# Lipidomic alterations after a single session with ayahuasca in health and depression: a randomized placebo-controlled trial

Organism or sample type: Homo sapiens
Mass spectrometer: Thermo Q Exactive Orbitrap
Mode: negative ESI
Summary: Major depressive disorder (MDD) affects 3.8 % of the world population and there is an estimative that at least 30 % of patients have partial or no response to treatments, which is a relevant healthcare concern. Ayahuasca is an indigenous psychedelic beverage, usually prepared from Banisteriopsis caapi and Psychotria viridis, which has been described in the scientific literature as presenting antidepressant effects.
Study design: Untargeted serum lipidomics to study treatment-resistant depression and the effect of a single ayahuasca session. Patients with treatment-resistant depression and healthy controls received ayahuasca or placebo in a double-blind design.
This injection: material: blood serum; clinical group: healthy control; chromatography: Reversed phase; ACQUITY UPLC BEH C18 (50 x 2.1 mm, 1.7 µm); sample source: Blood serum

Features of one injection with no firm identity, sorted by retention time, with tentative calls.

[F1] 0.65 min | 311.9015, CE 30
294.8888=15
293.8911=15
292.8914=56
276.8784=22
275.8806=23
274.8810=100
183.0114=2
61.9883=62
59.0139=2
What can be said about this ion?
Likely inorganic or metal-containing ion. (p = 0.80) The spectrum may be mixed.

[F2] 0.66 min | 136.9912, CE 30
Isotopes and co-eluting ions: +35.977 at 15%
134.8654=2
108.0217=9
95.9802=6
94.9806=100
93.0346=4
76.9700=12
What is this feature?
Likely inorganic or metal-containing ion. (p = 0.80)

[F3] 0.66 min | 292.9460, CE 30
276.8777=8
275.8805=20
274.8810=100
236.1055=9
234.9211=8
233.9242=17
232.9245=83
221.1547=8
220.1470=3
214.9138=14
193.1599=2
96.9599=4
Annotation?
Likely inorganic or metal-containing ion. (p = 0.80) The spectrum may be mixed.

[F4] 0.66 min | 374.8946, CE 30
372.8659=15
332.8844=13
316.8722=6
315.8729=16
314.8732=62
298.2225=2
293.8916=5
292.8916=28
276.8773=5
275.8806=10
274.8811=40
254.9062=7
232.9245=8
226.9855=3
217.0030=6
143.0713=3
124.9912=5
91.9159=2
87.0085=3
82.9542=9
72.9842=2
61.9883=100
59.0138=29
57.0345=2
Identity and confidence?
Likely inorganic or metal-containing ion. (p = 0.80)

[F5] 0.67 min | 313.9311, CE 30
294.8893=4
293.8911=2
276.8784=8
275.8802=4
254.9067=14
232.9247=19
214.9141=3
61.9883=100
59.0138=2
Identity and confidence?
Probably not a sample metabolite as such: salt cluster ion, C2H8NO8SNa3K-. (p = 0.96)

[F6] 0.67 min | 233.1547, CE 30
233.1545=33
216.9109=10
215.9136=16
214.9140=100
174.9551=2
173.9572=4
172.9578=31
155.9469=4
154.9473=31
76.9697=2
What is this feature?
Likely inorganic or metal-containing ion. (p = 0.80) The spectrum may be mixed.

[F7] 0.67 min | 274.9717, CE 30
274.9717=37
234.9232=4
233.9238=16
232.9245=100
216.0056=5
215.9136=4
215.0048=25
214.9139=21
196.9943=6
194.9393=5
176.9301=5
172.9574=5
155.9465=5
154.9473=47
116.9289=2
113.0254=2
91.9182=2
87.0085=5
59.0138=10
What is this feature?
Likely inorganic or metal-containing ion. (p = 0.80)

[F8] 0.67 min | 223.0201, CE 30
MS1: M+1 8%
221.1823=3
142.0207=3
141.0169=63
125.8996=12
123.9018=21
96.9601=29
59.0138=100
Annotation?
Probably not a sample metabolite as such: salt cluster ion, C6H9O6Na2-. (p = 0.97)

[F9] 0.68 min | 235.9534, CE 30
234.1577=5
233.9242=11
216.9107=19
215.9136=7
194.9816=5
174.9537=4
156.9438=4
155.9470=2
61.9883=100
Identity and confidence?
Likely inorganic or metal-containing ion. (p = 0.80)

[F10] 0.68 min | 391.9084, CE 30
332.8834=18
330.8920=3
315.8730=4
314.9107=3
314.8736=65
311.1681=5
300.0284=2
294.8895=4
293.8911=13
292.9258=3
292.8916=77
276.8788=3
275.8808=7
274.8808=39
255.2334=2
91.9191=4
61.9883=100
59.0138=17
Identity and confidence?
Likely inorganic or metal-containing ion. (p = 0.80)

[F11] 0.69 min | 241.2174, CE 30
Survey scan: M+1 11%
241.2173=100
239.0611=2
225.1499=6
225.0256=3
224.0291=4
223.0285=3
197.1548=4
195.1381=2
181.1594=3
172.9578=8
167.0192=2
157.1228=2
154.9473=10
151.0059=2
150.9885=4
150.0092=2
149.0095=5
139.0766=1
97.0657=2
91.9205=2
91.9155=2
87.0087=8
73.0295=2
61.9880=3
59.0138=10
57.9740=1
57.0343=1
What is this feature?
Tentative composition C15H29O2-.

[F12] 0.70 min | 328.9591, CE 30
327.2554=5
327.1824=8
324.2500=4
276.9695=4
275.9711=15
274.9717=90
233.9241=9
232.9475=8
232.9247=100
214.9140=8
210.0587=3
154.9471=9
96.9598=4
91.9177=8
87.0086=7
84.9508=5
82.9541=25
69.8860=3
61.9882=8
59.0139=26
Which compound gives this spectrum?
Likely inorganic or metal-containing ion. (p = 0.80)

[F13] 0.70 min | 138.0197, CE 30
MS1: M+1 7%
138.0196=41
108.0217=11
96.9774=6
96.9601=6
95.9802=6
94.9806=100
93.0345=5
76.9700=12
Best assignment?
Ion formula C6H4NO3-; adduct and structure open. Some main peaks are unassigned, so the spectrum may be mixed.

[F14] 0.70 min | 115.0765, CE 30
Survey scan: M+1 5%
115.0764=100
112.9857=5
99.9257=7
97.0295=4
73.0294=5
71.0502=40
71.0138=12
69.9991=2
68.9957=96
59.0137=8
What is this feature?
Ion C6H11O2-, likely [M-H]- of C6H12O2; structure open.

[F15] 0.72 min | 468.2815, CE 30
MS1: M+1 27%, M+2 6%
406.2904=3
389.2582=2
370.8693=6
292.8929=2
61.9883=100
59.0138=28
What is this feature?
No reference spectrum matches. Candidate ion formulas, none certain: C21H42NO10- (59% of fragment height). Low-mass fragments fit 59.0138 C2H3O2-.

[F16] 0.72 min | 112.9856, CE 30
112.9858=6 <C2F3O2- (precursor)>
111.0197=2
68.9957=100 <CF3- (loss of CO2)>
What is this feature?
[M-H]- of C2HF3O2; best candidate, uncertain: Trifluoroacetic acid, O=C(O)C(F)(F)F. Class: Carboxylic acids and derivatives. (p = 0.69).
Candidates for C2HF3O2 [M-H]-, with the chance of each: Trifluoroacetic acid, O=C(O)C(F)(F)F 0.69; other 0.31

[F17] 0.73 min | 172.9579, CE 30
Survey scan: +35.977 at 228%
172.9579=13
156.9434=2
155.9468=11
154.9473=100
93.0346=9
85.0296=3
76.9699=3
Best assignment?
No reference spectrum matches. Candidate ion formulas, none certain: C5H2ClN2OS- (38% of fragment height). Losses from the precursor: H2O to 154.9473.

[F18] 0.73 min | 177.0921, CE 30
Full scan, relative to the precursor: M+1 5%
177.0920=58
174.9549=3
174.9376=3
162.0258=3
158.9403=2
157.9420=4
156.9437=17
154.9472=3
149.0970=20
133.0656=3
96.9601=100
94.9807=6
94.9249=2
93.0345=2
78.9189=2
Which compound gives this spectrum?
Ion C11H13O2-, likely [M-H]- of C11H14O2; structure open. Some main peaks are unassigned, so the spectrum may be mixed.

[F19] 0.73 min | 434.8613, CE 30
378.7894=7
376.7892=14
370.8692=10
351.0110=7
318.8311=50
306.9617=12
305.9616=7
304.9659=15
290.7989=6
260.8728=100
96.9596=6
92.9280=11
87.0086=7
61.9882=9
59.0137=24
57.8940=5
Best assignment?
Likely inorganic or metal-containing ion. (p = 0.80)
